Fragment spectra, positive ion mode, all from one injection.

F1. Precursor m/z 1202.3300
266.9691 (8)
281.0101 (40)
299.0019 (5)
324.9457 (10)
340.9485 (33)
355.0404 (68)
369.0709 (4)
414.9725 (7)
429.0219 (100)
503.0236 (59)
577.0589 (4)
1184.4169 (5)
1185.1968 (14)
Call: Reads as siloxane background ion. A better scan would help confirm this. (p = 0.91). RT = 1546 s

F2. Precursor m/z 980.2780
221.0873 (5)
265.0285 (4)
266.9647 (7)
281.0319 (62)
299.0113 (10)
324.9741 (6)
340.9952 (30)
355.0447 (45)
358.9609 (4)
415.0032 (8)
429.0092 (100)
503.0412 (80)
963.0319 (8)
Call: Reads as siloxane background ion. A better scan would help confirm this. (p = 0.93). RT = 1474 s

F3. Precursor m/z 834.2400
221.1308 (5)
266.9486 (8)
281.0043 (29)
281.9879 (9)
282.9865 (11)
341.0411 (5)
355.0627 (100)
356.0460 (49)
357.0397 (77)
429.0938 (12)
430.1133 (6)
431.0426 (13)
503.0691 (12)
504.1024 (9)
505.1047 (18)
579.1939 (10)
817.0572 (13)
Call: Reads as siloxane background ion. A better scan would help confirm this. (p = 0.93). RT = 1417 s

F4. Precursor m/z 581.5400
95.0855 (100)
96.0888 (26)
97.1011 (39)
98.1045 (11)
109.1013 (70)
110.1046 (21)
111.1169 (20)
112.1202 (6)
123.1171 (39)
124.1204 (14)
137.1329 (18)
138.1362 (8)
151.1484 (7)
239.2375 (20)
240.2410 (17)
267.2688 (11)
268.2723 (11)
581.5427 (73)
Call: Low-mass fragments fit 151.1484 C11H19+, 137.1329 C10H17+, 123.1171 C9H15+, 111.1169 C8H15+, 109.1013 C8H13+, 97.1011 C7H13+, 95.0855 C7H11+. Candidate ion formulas, none certain: C39H69N2O+ 0.36. RT = 1451 s

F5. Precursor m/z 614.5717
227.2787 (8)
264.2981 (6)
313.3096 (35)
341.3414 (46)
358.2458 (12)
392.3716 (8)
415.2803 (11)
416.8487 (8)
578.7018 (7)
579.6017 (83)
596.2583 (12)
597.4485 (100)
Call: Best ion formula, uncertain: C37H76NO5+. A better scan would help confirm this. RT = 1449 s

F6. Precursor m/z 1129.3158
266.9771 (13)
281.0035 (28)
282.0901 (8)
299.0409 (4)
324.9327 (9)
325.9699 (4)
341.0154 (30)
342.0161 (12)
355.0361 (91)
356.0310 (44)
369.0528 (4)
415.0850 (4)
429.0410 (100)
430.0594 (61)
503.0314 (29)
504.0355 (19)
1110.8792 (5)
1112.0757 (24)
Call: Reads as siloxane background ion. A better scan would help confirm this. (p = 0.93). RT = 1525 s

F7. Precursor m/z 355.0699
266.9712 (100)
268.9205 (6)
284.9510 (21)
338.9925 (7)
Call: Reads as siloxane background ion. A better scan would help confirm this. (p = 0.93). RT = 1411 s

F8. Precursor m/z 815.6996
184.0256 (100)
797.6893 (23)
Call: A weak lead: SM 42:1;O2, C47H96N2O6P, [M]+. A better scan would help confirm this. (p = 0.62). RT = 1451 s.
Fragment ions: 797.6893 = C47H94N2O5P+ (loss of H2O)

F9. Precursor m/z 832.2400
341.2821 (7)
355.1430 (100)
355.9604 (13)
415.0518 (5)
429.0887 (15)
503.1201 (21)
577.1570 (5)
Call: Reads as siloxane background ion. A better scan would help confirm this. (p = 0.93). RT = 1407 s

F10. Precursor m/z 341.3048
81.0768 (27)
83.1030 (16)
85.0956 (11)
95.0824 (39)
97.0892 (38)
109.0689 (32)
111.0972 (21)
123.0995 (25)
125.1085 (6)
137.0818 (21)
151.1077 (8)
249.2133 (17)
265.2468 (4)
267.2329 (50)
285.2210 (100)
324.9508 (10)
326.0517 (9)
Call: Best ion formula, uncertain: C21H41O3+. A better scan would help confirm this. RT = 1500 s

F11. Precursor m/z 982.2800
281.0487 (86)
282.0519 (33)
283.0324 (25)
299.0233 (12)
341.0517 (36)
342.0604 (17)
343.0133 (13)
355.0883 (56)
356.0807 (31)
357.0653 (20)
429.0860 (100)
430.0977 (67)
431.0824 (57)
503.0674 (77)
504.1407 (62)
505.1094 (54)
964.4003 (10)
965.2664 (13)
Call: Reads as siloxane background ion. A better scan would help confirm this. (p = 0.93). RT = 1474 s

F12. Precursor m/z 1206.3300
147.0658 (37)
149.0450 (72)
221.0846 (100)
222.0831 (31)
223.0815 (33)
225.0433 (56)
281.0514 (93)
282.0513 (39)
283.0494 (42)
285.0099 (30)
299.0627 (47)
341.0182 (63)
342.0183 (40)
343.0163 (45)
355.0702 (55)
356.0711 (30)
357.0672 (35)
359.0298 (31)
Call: Low-mass fragments fit 149.0450 C5H9O5+, 147.0658 C6H11O4+. RT = 1547 s

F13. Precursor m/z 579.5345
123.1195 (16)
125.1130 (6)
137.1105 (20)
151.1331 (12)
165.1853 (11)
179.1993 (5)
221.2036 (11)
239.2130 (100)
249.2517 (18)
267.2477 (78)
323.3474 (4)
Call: Composition C37H71O4+; not identified further. A better scan would help confirm this. RT = 1447 s

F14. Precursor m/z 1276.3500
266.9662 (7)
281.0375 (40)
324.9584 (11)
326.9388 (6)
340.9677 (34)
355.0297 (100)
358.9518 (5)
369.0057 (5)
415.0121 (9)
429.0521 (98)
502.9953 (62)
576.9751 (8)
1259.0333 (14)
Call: Reads as siloxane background ion. A better scan would help confirm this. (p = 0.93). RT = 1565 s

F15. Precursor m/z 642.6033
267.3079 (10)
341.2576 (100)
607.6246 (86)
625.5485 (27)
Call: Best ion formula, uncertain: C39H80NO5+. RT = 1500 s

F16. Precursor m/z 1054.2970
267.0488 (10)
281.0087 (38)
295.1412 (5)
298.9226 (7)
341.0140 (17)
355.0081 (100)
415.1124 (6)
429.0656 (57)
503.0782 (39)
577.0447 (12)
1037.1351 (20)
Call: Reads as siloxane background ion. A better scan would help confirm this. (p = 0.93). RT = 1512 s

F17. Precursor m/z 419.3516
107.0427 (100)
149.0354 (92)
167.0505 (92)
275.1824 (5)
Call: Best ion formula, uncertain: C27H47O3+. A better scan would help confirm this. Some main peaks are unassigned, so the spectrum may be mixed. RT = 1401 s

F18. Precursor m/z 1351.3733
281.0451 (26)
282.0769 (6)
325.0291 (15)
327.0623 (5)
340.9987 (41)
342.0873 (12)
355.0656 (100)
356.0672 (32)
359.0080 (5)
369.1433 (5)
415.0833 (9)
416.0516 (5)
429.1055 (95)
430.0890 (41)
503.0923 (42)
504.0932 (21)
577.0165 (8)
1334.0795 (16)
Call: Reads as siloxane background ion. A better scan would help confirm this. (p = 0.93). RT = 1582 s

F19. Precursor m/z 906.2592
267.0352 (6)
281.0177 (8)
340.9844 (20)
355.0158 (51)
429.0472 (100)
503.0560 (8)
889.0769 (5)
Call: Reads as siloxane background ion. A better scan would help confirm this. (p = 0.93). RT = 1453 s

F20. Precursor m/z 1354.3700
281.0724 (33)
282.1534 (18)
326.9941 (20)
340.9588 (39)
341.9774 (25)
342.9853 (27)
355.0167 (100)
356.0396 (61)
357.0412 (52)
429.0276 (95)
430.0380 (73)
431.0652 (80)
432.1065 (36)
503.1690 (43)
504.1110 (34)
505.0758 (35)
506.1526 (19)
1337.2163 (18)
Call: Reads as siloxane background ion. A better scan would help confirm this. (p = 0.93). RT = 1583 s

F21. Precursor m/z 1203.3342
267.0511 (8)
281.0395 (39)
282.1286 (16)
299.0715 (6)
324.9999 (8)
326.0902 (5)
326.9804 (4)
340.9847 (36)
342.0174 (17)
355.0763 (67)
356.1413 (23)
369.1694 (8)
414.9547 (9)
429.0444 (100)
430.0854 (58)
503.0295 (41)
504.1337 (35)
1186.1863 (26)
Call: Reads as siloxane background ion. A better scan would help confirm this. (p = 0.93). RT = 1555 s

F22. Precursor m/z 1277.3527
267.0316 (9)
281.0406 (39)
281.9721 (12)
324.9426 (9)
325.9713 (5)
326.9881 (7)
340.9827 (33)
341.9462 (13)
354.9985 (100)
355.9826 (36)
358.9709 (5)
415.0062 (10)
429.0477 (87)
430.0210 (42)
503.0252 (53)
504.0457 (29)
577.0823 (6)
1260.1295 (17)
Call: Reads as siloxane background ion. A better scan would help confirm this. (p = 0.93). RT = 1565 s

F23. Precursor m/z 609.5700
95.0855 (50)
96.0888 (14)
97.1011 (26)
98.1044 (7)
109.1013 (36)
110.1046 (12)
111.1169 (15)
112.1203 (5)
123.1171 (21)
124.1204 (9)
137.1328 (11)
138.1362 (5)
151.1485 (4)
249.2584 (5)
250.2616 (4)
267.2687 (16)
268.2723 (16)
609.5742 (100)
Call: Low-mass fragments fit 151.1485 C11H19+, 137.1328 C10H17+, 123.1171 C9H15+, 111.1169 C8H15+, 109.1013 C8H13+, 97.1011 C7H13+, 95.0855 C7H11+. Candidate ion formulas, none certain: C41H73N2O+ 0.14. RT = 1500 s

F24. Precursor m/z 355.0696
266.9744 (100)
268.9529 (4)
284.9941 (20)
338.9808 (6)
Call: Reads as inorganic or metal-containing ion. (p = 0.80). RT = 1449 s

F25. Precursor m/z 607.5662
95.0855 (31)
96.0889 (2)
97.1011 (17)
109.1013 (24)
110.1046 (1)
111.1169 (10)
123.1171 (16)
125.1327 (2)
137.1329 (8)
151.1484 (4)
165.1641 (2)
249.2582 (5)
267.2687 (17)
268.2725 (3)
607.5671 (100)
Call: Composition C39H75O4+; not identified further. Likely class: Glycerolipids. (p = 1.00). RT = 1497 s.
Fragment ions: 607.5671 = C39H75O4+ (precursor); 267.2687 = C18H35O+; 249.2582 = C18H33+; 165.1641 = C12H21+; 151.1484 = C11H19+; 137.1329 = C10H17+; 125.1327 = C9H17+; 123.1171 = C9H15+; 111.1169 = C8H15+; 109.1013 = C8H13+; 97.1011 = C7H13+; 95.0855 = C7H11+

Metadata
Mass spectrometer: LTQ Velos ETD
Sample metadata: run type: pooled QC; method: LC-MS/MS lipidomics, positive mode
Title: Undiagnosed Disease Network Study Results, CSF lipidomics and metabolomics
